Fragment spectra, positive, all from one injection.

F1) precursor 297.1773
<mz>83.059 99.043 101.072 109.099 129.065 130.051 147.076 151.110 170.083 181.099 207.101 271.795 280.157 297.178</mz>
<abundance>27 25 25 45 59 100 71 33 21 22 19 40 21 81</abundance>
<label>"C4H7N2+" "C5H7O2+" "C4H9N2O+" "C8H13+" "C5H9N2O2+" "C5H8NO3+" "C5H11N2O3+" "" "C8H12NO3+" "C9H13N2O2+" "C12H15O3+ (C3H10N2O lost)" "" "C15H22NO4+ (NH3 lost)" "C15H25N2O4+ precursor"</label>
Annotation: Tentative composition C15H25N2O4+. A better scan would help confirm this. Retention 3.6 min.

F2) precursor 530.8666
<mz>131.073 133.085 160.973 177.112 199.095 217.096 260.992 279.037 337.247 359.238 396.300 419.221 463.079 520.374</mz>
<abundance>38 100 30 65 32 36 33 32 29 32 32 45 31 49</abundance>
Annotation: No annotation. Retention 7.4 min.

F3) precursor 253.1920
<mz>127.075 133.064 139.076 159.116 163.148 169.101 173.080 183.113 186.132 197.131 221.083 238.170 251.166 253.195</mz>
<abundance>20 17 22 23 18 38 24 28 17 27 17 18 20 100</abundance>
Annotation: Tentative composition C19H25+. This ion alone may not settle the call. Some main peaks are unassigned, so the spectrum may be mixed. Retention 3.9 min.

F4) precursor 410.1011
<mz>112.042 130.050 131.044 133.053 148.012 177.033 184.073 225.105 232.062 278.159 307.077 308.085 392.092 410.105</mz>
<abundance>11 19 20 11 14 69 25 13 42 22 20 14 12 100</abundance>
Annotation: Mass differences fit H2O to 392.092. Candidate ion formulas, none certain: C18H21FN3O3S2+ (100% of fragment height); C17H20N3O7S+ (90% of fragment height). If right, neutral C18H20FN3O3S2, [M+H]+. If C18H21FN3O3S2+: peaks explained: 392.092 C18H19FN3O2S2+, 278.159 C16H21FNO2+, 184.073 C7H10N3O3+, 131.044 C4H7N2O3+, 130.050 C5H8NO3+, 112.042 C2H7FNO3+. Retention 2.6 min.

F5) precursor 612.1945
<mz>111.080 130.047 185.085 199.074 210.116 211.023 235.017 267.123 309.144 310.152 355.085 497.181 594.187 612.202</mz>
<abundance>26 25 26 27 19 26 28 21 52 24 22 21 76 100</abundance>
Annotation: Mass differences fit H2O to 594.187. Candidate ion formulas, none certain: C31H31N3NaO9+ (96% of fragment height). Retention 2.1 min.

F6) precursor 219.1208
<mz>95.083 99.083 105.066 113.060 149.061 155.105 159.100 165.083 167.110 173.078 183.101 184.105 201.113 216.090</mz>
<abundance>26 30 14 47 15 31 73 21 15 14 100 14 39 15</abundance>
<label>"" "" "" "C6H9O2+" "C9H9O2+ (CH10O3 lost)" "C9H15O2+ (CH2O2 + H2O lost)" "C8H15O3+ (C2H4O2 lost)" "" "" "" "C10H15O3+ (2 H2O lost)" "" "C10H17O4+ (H2O lost)" ""</label>
Annotation: Tentative composition C10H19O5+. A better scan would help confirm this. Retention 3.2 min.

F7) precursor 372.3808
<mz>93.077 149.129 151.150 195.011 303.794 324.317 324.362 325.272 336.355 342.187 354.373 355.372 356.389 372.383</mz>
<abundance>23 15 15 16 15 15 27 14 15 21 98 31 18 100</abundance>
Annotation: Mass differences fit H2O to 354.373. Fragments with one fitting formula: 151.150 C11H19+. Retention 7.0 min.

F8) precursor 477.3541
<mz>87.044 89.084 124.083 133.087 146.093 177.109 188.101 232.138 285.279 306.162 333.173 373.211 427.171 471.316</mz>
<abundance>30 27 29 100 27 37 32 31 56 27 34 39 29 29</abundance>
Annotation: Fragments with one fitting formula: 87.044 C4H7O2+. Retention 7.1 min.

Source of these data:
Organism: Homo sapiens
Acquired on: maXis
Preparation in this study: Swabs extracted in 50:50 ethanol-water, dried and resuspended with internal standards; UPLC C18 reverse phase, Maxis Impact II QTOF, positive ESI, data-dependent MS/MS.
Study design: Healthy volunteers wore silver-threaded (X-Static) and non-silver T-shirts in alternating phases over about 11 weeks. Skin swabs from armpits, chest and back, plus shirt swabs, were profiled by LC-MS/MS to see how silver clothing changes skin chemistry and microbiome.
Clinical group: healthy
Material: skin swab, armpit
Time: Week 3
Method: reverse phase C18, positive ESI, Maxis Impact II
Dataset: Lululemon clothes study
Repository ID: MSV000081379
